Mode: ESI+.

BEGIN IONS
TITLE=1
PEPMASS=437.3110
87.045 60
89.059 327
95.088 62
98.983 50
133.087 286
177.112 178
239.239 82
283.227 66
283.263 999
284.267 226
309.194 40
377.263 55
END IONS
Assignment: Tentative composition C22H45O8+. This scan alone may not settle the call. Retention time: 443 s.
Peaks: 89.059 = C4H9O2+ | 177.112 = C8H17O4+ | 283.263 = C18H35O2+ (loss of C4H10O6)

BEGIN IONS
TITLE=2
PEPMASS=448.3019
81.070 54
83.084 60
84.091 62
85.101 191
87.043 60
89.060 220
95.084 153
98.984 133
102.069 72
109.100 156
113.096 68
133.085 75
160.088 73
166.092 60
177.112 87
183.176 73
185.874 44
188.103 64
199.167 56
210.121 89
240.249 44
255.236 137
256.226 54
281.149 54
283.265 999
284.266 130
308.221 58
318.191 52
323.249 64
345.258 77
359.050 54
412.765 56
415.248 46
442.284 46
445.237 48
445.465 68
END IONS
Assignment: By mass alone: 109.100 C8H13+, 89.060 C4H9O2+, 87.043 C4H7O2+, 85.101 C6H13+, 81.070 C6H9+. Often a marker: 89.060 (polyethylene glycol unit); isomers are possible. No formula scored well. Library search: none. Retention time: 444 s.

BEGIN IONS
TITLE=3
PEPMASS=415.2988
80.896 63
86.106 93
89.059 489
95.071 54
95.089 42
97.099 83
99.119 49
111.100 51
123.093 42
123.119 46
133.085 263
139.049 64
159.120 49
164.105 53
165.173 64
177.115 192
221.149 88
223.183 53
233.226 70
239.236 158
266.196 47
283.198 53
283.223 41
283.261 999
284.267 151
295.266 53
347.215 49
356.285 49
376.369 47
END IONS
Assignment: By mass alone: 139.049 C6H7N2O2+, 89.059 C4H9O2+. Often a marker: 89.059 (polyethylene glycol unit); isomers are possible. No formula scored well. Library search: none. Retention time: 444 s.

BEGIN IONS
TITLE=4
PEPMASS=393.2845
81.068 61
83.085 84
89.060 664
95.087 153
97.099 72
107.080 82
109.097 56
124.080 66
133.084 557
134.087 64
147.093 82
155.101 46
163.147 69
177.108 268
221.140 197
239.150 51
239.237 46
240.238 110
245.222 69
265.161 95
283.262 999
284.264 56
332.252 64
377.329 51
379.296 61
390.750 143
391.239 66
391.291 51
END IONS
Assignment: By mass alone: 163.147 C12H19+, 107.080 C3H11N2O2+, 89.060 C4H9O2+, 83.085 C6H11+. Often a marker: 89.060 (polyethylene glycol unit); isomers are possible. No formula scored well. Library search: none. Retention time: 445 s.

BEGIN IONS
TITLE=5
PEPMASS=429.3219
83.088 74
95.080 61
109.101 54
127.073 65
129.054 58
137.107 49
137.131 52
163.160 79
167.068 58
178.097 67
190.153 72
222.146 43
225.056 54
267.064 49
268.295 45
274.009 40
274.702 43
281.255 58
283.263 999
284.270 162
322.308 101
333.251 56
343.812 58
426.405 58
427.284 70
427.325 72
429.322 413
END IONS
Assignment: Tentative composition C24H45O6+. Retention time: 451 s.
Peaks: 109.101 = C8H13+ | 129.054 = C6H9O3+ | 137.131 = C10H17+ | 283.263 = C18H35O2+ (loss of C6H10O4) | 429.322 = C24H45O6+ precursor

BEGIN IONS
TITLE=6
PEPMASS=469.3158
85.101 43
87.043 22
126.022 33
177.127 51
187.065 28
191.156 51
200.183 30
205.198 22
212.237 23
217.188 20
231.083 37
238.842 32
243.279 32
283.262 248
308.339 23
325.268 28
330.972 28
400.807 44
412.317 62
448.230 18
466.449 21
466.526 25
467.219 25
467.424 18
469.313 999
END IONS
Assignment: By mass alone: 87.043 C4H7O2+, 85.101 C6H13+. No formula scored well. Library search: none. Retention time: 452 s.

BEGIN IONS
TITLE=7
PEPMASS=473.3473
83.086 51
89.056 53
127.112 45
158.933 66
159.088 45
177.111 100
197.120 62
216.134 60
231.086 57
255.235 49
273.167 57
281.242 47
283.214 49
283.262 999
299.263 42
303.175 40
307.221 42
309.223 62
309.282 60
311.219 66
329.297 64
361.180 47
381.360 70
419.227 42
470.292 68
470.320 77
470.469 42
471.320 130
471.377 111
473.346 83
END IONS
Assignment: Tentative composition C26H49O7+. Retention time: 452 s.
Peaks: 83.086 = C6H11+ | 127.112 = C8H15O+ | 231.086 = C10H15O6+ | 283.262 = C18H35O2+ (loss of C8H14O5) | 311.219 = C18H31O4+ (loss of C8H18O3) | 473.346 = C26H49O7+ precursor

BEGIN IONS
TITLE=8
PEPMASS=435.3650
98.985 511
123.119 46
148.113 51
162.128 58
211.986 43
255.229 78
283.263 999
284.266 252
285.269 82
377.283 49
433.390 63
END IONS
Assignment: Tentative composition C24H51O6+. This scan alone may not settle the call. Some main peaks are unassigned, so the spectrum may be mixed. Retention time: 453 s.

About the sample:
Species: Homo sapiens
Instrument: maXis impact HD
Study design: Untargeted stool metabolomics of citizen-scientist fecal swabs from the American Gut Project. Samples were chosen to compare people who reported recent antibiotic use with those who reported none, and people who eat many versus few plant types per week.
Material: stool (fecal swab)
Extract: 90% ethanol-water
Method: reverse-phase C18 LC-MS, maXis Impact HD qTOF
Data set: American Gut Phase 1 - Metabolomics
Tags: human, stool, fecal, metabolome
